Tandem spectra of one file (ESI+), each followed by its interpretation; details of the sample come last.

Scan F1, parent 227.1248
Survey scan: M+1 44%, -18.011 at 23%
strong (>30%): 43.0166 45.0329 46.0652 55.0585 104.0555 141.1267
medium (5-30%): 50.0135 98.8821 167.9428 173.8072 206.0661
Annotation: Precursor loses C3H2O3 to 141.1267. Low-mass fragments fit 46.0652 C2H8N+, 45.0329 C2H5O+, 43.0166 C2H3O+. Formula: undetermined. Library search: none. Retention time: 27.9 min. Energy setting: 20.

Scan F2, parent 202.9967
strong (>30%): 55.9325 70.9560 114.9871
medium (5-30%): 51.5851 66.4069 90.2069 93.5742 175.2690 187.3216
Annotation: Likely iron adduct ion: FeC6H11O4+. A better scan would help confirm this. Retention time: 27.9 min. Energy setting: 20.

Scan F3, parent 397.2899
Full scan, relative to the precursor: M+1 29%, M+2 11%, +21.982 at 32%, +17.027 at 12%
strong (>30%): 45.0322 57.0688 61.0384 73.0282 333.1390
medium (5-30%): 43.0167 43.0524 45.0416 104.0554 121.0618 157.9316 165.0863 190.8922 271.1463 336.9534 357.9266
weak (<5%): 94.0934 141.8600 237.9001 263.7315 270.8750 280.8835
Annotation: Low-mass fragments fit 73.0282 C3H5O2+, 57.0688 C4H9+, 45.0322 C2H5O+, 43.0524 C3H7+, 43.0167 C2H3O+. Formula: undetermined. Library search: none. Retention time: 27.9 min. Energy setting: 20.

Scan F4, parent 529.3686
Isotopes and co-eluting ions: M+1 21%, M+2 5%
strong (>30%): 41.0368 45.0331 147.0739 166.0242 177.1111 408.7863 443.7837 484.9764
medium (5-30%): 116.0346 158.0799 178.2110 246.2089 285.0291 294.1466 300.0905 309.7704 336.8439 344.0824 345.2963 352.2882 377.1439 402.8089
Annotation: Low-mass fragments fit 147.0739 C5H11N2O3+, 45.0331 C2H5O+, 41.0368 C3H5+. Formula: undetermined. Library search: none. Retention time: 27.9 min. Energy setting: 20.

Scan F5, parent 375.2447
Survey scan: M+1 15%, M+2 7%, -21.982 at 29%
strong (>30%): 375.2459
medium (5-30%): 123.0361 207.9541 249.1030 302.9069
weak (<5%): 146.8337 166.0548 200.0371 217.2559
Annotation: Ion formula probably C21H36NaO4+. Another ion of the same compound would help confirm this. Retention time: 28.0 min. Energy setting: 20.

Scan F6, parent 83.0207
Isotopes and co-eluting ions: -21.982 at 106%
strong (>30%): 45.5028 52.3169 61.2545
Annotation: Ion formula CH4N2NaO+; adduct and structure open. Another ion of the same compound would help confirm this. Some main peaks are unassigned, so the spectrum may be mixed. Retention time: 28.0 min. Energy setting: 20.

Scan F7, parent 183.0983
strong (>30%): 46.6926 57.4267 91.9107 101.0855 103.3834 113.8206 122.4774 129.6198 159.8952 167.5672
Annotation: Ion formula probably C10H15O3+. A better scan would help confirm this. Some main peaks are unassigned, so the spectrum may be mixed. Retention time: 28.0 min. Energy setting: 20.

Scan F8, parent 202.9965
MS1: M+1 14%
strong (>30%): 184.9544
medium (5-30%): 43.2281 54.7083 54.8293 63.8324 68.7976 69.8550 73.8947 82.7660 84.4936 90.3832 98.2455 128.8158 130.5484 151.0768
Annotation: Likely iron adduct ion: FeC6H11O4+. A better scan would help confirm this. Retention time: 28.0 min. Energy setting: 20.

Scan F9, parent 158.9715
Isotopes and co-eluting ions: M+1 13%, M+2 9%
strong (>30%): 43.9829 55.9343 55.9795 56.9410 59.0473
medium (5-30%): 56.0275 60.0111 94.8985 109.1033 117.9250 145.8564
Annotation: Reads as inorganic or metal-containing ion. Retention time: 28.0 min. Energy setting: 20.

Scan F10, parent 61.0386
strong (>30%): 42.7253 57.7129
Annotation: Ion formula CH5N2O+; adduct and structure open. A better scan would help confirm this. Some main peaks are unassigned, so the spectrum may be mixed. Retention time: 28.0 min. Energy setting: 20.

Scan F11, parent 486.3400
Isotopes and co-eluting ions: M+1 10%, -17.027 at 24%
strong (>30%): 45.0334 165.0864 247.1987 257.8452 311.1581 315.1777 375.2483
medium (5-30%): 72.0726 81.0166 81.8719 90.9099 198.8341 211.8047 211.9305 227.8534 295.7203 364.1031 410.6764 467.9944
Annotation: Ion formula probably C26H48NO7+. This spectrum alone may not be enough to confirm it. Some main peaks are unassigned, so the spectrum may be mixed. Retention time: 28.0 min. Energy setting: 20.

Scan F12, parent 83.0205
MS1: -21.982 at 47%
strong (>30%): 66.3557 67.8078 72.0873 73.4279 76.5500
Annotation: Ion formula CH4N2NaO+; adduct and structure open. Another ion of the same compound would help confirm this. Some main peaks are unassigned, so the spectrum may be mixed. Retention time: 28.0 min. Energy setting: 20.

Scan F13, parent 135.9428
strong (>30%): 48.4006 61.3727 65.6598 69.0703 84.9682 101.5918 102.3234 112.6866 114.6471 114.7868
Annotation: Reads as inorganic or metal-containing ion. A better scan would help confirm this. Retention time: 28.0 min. Energy setting: 20.

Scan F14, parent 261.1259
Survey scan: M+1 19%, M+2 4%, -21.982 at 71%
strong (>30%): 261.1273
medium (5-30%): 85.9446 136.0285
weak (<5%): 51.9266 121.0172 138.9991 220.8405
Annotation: Ion formula probably C10H22NaO6+. Another ion of the same compound would help confirm this. Retention time: 28.0 min. Energy setting: 20.

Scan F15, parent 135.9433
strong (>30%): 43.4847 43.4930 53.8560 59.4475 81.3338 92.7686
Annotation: Reads as inorganic or metal-containing ion. A better scan would help confirm this. Retention time: 28.1 min. Energy setting: 20.

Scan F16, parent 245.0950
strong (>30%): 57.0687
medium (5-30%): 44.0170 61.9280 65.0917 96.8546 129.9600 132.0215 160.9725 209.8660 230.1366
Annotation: Low-mass fragments fit 57.0687 C4H9+. Ranked ion formulas (unconfirmed): C18H13O+ (score 0.18, explains 29%). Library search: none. Retention time: 28.1 min. Energy setting: 20.

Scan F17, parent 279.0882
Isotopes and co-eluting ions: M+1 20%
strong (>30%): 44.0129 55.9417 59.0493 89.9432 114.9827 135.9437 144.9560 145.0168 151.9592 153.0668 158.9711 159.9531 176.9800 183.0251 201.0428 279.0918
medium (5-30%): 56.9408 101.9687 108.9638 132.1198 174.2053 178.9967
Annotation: Precursor loses C6H6 to 201.0428. Low-mass fragments fit 59.0493 C3H7O+. Formula: undetermined. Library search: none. Retention time: 28.1 min. Energy setting: 20.

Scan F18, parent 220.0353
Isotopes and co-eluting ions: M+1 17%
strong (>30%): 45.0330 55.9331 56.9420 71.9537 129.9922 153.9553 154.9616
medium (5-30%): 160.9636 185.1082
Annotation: Reads as inorganic or metal-containing ion. Retention time: 28.1 min. Energy setting: 20.

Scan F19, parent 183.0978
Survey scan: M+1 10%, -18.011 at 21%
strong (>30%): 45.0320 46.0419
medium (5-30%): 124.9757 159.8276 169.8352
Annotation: Ion formula probably C6H11N6O+. Retention time: 28.1 min. Energy setting: 20.
Structure candidates for C6H10N6O [M+H]+, most likely first: dacarbazine, CN(C)N=Nc1[nH]cnc1C(N)=O 30%; other 70%

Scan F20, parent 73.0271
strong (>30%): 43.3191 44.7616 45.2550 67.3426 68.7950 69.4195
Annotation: Ion formula probably C3H5O2+. Possibly formed in the source. Some main peaks are unassigned, so the spectrum may be mixed. Retention time: 28.1 min. Energy setting: 20.

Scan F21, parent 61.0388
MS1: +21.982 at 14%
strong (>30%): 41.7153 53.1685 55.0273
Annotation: Ion formula probably CH5N2O+. A better scan would help confirm this. Some main peaks are unassigned, so the spectrum may be mixed. Retention time: 28.1 min. Energy setting: 20.

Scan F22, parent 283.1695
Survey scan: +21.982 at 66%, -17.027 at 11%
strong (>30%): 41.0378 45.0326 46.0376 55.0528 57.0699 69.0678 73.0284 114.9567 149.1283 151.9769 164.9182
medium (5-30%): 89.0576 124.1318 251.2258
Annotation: Low-mass fragments fit 89.0576 C4H9O2+, 73.0284 C3H5O2+, 69.0678 C5H9+, 57.0699 C4H9+, 55.0528 C4H7+, 45.0326 C2H5O+, 41.0378 C3H5+. Ranked ion formulas (unconfirmed): C19H23O2+ (score 0.36, explains 56%). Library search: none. Retention time: 28.2 min. Energy setting: 20.

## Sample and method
Organism or sample type: Homo sapiens
Instrument: Bruker TIMS tof MS
Study design: Evaluates filter aided sample preparation (FASP) as a way to isolate both protein and metabolite fractions from one urine sample. Metabolite profiles of FASP filtrate and FASP residue (concentrate) are compared with untreated raw urine by LC-MS.
Sample: extract: untreated raw urine; material: urine; sample source: Urine; factor: Metabolite peak Area; chromatography: Reversed phase; Bruker Intensity Solo 1.8 C18-2 (2.1 × 100 mm 1.8 μm 90 Å)
Title: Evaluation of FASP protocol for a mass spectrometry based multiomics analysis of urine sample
